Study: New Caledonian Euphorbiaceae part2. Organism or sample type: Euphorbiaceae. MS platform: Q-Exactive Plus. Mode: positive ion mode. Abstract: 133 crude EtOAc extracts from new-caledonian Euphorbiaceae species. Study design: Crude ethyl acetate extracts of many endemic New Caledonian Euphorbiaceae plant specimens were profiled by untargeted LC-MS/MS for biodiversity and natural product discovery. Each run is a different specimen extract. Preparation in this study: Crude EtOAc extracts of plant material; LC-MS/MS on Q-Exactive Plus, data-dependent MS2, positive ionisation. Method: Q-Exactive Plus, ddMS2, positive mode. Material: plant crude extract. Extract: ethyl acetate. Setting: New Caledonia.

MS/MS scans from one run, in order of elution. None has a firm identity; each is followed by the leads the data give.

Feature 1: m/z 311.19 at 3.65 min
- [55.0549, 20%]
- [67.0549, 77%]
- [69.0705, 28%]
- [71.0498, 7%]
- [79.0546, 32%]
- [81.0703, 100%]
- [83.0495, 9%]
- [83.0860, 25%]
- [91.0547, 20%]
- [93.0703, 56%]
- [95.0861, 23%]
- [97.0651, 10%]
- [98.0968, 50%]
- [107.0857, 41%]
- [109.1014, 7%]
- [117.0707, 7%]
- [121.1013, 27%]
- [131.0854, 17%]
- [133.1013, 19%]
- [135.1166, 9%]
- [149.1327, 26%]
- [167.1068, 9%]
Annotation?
Small ions: 149.1327 C11H17+, 131.0854 C10H11+, 117.0707 C9H9+, 109.1014 C8H13+, 107.0857 C8H11+, 98.0968 C6H12N+, 97.0651 C6H9O+, 95.0861 C7H11+, 93.0703 C7H9+, 91.0547 C7H7+, 83.0860 C6H11+, 83.0495 C5H7O+, 81.0703 C6H9+, 79.0546 C6H7+, 71.0498 C4H7O+, 69.0705 C5H9+, 67.0549 C5H7+, 55.0549 C4H7+. Commonly read as 91.0547 (benzyl or tropylium), though other structures fit.

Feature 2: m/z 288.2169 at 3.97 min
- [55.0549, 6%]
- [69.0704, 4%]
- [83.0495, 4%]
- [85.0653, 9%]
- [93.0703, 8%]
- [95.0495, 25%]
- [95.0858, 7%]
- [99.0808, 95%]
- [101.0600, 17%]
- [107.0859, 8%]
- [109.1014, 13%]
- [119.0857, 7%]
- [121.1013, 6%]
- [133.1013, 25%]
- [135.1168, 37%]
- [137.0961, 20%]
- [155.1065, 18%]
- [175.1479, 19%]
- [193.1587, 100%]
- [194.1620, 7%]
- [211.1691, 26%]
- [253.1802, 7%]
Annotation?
Small ions: 109.1014 C8H13+, 101.0600 C5H9O2+, 99.0808 C6H11O+, 95.0858 C7H11+, 85.0653 C5H9O+, 55.0549 C4H7+.

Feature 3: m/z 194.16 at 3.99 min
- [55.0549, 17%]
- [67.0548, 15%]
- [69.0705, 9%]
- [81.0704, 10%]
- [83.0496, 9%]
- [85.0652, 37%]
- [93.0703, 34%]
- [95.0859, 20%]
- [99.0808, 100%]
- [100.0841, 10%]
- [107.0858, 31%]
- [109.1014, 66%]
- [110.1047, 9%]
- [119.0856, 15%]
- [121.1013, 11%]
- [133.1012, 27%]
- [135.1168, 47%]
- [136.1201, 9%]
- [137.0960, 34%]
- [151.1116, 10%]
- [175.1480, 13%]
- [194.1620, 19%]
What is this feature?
Unassigned.
